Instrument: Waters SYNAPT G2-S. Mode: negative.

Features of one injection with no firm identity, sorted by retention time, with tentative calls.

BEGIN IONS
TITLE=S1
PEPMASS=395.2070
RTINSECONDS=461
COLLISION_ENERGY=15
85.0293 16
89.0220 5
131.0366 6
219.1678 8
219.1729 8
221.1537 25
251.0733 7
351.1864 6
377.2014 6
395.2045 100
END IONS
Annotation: Ion formula probably C21H31O7-.

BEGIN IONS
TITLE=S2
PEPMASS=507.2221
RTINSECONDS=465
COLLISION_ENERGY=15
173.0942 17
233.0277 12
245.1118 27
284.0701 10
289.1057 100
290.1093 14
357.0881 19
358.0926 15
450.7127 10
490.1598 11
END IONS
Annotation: Ion formula probably C26H35O10-. This scan alone may not settle the call.

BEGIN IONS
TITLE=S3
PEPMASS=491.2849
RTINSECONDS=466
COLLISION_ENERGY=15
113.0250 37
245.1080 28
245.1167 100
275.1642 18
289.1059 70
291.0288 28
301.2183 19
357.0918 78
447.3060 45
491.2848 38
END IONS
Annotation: No confident formula. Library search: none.

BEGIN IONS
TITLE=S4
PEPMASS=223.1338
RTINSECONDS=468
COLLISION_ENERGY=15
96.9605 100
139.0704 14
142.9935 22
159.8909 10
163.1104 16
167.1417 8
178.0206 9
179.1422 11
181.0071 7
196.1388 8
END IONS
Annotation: Composition C13H19O3-; not identified further. This scan alone may not settle the call. Some main peaks are unassigned, so the spectrum may be mixed.

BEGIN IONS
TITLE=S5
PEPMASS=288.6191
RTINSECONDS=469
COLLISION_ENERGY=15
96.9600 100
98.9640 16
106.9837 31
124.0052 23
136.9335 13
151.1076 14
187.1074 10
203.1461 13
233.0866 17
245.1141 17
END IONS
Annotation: Reads as inorganic or metal-containing ion. This scan alone may not settle the call. (p = 0.78) The spectrum may be mixed.

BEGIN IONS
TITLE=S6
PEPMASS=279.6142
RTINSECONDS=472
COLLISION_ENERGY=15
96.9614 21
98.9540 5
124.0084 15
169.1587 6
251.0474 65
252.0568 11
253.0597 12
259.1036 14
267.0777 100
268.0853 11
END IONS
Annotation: Reads as multiply charged ion. This ion alone may not settle the call. (p = 0.90)

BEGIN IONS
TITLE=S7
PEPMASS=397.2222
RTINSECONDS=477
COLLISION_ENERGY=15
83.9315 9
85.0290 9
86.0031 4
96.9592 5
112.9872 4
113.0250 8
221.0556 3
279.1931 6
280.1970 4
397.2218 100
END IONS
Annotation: Ion formula probably C21H33O7-.

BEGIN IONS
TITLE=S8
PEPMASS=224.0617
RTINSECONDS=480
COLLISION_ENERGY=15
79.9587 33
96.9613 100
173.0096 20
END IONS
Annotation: Ion formula probably C7H14NO5S-. This scan alone may not settle the call. (p = 0.72).
Peak assignments: 96.9613: HO4S-

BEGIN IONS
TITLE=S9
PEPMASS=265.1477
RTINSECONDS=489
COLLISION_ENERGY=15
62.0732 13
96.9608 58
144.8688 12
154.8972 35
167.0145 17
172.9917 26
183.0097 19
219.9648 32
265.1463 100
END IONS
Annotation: Ion formula probably C12H25O4S-.

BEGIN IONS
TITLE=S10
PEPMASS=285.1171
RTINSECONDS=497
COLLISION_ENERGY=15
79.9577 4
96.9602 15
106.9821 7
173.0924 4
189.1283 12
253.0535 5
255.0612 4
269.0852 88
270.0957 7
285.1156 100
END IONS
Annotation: Ion formula probably C14H21O4S-. (p = 0.65).
Ranked candidates for C14H22O4S [M-H]-: 3,5-ditert-butyl-4-hydroxybenzenesulfonic acid, CC(C)(C)c1cc(S(=O)(=O)O)cc(C(C)(C)C)c1O, p=0.38 | 2,4-ditert-butyl-6-hydroxybenzenesulfonic acid, CC(C)(C)c1cc(O)c(S(=O)(=O)O)c(C(C)(C)C)c1, p=0.10 | 3,5-ditert-butyl-2-hydroxybenzenesulfonic acid, CC(C)(C)c1cc(C(C)(C)C)c(O)c(S(=O)(=O)O)c1, p=0.06 | something else, p=0.46
Peak assignments: 96.9602: HO4S- | 106.9821: C2H3O3S- | 189.1283: C13H17O- (loss of CH4O3S) | 269.0852: C13H17O4S- (loss of CH4) | 285.1156: precursor

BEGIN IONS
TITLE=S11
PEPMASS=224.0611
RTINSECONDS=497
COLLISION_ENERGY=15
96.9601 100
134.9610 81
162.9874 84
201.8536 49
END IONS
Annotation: Reads as inorganic or metal-containing ion. This scan alone may not settle the call. (p = 0.78)

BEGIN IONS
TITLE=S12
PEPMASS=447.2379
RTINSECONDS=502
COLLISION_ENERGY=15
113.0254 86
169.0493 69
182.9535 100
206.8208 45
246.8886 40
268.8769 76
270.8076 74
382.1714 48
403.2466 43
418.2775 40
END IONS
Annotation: Ion formula probably C25H35O7-. This scan alone may not settle the call. Some main peaks are unassigned, so the spectrum may be mixed.

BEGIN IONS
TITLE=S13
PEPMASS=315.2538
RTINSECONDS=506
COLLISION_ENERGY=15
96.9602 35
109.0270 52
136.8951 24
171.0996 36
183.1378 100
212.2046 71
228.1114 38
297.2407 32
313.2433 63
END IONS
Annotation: [M-H]- of C18H36O4; a weak lead is 9,10-Dihydroxystearic acid, CCCCCCCCC(O)C(O)CCCCCCCC(=O)O or something close to it. Some main peaks are unassigned, so the spectrum may be mixed.

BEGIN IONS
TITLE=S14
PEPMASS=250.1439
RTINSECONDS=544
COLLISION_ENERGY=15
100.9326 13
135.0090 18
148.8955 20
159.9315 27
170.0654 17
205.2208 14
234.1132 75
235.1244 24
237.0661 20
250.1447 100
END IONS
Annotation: Tentatively 2,6-Di-tert-butyl-4-nitrophenol, CC(C)(C)c1cc([N+](=O)[O-])cc(C(C)(C)C)c1O (C14H21NO3, [M-H]-).

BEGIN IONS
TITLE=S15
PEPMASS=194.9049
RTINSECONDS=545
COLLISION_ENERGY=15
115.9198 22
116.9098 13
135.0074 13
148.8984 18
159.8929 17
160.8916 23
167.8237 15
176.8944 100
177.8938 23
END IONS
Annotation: Reads as inorganic or metal-containing ion. (p = 0.80) The spectrum may be mixed.

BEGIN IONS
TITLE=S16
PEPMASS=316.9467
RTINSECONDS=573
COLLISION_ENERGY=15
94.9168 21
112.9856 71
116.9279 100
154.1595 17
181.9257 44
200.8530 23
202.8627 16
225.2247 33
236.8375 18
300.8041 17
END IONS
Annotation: Reads as inorganic or metal-containing ion. This scan alone may not settle the call. (p = 0.78)

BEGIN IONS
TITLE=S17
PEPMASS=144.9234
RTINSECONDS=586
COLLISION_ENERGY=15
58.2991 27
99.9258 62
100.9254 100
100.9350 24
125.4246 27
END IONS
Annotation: Reads as inorganic or metal-containing ion. This scan alone may not settle the call. (p = 0.78)

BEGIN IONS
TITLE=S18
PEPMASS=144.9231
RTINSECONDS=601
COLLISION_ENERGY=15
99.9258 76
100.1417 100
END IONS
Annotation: Reads as inorganic or metal-containing ion. This scan alone may not settle the call. (p = 0.78)

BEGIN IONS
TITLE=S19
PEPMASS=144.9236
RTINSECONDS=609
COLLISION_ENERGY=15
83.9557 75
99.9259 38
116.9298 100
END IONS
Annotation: Reads as inorganic or metal-containing ion. This scan alone may not settle the call. (p = 0.78)

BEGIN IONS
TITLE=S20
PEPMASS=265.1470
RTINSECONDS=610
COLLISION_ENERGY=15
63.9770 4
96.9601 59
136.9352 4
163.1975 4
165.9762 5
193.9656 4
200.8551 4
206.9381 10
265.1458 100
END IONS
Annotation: Likely formula C12H26O4S ([M-H]-, ion C12H25O4S-). (p = 0.78).
Ranked candidates for C12H26O4S [M-H]-: Dodecyl sulfate, CCCCCCCCCCCCOS(=O)(=O)O, p=0.45 | something else, p=0.55
Peak assignments: 96.9601: HO4S- | 265.1458: precursor

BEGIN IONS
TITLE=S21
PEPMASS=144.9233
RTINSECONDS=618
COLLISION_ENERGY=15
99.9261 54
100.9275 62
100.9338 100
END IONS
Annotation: Reads as inorganic or metal-containing ion. This scan alone may not settle the call. (p = 0.76)

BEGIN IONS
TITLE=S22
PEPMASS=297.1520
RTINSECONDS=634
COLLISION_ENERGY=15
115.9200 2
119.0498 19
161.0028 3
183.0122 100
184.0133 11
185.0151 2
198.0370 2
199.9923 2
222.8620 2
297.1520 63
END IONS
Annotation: Likely formula C16H26O3S ([M-H]-, ion C16H25O3S-). This scan alone may not settle the call. (p = 0.92).
Ranked candidates for C16H26O3S [M-H]-: 4-decan-5-ylbenzenesulfonic acid, CCCCCC(CCCC)c1ccc(S(=O)(=O)O)cc1, p=0.12 | 4-decan-3-ylbenzenesulfonic acid, CCCCCCCC(CC)c1ccc(S(=O)(=O)O)cc1, p=0.04 | C10-LAS, CCCCCCC(CCC)c1ccc(S(=O)(=O)O)cc1, p=0.03 | something else, p=0.81
Peak assignments: 119.0498: C8H7O- | 183.0122: C8H7O3S- | 297.1520: precursor

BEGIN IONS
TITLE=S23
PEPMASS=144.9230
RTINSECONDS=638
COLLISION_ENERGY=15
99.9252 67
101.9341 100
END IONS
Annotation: Reads as inorganic or metal-containing ion. (p = 0.80)

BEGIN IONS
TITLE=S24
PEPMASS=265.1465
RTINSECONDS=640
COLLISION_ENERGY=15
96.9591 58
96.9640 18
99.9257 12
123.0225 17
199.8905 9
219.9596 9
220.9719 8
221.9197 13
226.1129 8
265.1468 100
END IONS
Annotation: Composition C12H25O4S-; not identified further. This scan alone may not settle the call.

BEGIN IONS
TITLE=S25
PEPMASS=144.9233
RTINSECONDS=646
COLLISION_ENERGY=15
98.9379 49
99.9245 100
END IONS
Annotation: Reads as metal adduct ion. This scan alone may not settle the call. (p = 0.74)

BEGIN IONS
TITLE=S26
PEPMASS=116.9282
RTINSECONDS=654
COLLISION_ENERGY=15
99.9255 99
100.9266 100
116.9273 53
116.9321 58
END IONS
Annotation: Reads as inorganic or metal-containing ion. This scan alone may not settle the call. (p = 0.78)

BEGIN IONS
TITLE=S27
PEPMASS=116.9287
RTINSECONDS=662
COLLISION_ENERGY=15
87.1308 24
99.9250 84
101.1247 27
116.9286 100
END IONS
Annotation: Reads as inorganic or metal-containing ion. This scan alone may not settle the call. (p = 0.78)

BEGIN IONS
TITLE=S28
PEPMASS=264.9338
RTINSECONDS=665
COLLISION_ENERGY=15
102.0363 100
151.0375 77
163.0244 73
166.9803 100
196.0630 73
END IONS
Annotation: Reads as inorganic or metal-containing ion. This scan alone may not settle the call. (p = 0.78) The spectrum may be mixed.

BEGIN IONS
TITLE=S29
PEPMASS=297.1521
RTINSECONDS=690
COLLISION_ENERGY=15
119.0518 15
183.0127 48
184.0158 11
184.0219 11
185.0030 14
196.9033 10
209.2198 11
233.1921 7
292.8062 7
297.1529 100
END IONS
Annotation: Ion formula probably C16H25O3S-.

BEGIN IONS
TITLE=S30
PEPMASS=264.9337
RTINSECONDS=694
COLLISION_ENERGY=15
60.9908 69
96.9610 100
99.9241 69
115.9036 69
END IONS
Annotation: Reads as inorganic or metal-containing ion. This scan alone may not settle the call. (p = 0.78)

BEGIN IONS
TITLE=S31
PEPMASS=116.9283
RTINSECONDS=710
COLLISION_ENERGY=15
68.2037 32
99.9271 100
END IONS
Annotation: Reads as inorganic or metal-containing ion. This scan alone may not settle the call. (p = 0.77)

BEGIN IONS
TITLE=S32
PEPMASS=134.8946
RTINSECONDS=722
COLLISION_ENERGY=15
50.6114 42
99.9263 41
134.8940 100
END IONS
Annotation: Reads as inorganic or metal-containing ion. This scan alone may not settle the call. (p = 0.77)

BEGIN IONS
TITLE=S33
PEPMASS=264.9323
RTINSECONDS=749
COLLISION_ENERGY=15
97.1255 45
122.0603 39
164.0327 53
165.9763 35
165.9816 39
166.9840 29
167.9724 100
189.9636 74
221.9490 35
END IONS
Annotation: Reads as inorganic or metal-containing ion. This scan alone may not settle the call. (p = 0.78)

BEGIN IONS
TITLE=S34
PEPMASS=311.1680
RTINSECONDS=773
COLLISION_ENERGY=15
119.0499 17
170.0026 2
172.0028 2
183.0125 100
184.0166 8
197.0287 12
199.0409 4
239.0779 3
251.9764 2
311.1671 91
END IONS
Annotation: Likely C11-LAS, CCCCCCC(CCCC)c1ccc(S(=O)(=O)O)cc1 or a close isomer (C17H28O3S, [M-H]-). Likely class: Benzene and substituted derivatives. This scan alone may not settle the call. (p = 0.74).
Ranked candidates for C17H28O3S [M-H]-: 4-undecan-3-ylbenzenesulfonic acid, CCCCCCCCC(CC)c1ccc(S(=O)(=O)O)cc1, p=0.09 | C11-LAS, CCCCCCC(CCCC)c1ccc(S(=O)(=O)O)cc1, p=0.07 | 4-undecan-4-ylbenzenesulfonic acid, CCCCCCCC(CCC)c1ccc(S(=O)(=O)O)cc1 (in silico), p=0.03 | something else, p=0.81
Peak assignments: 119.0499: C8H7O- | 183.0125: C8H7O3S- | 197.0287: C9H9O3S- | 311.1671: precursor
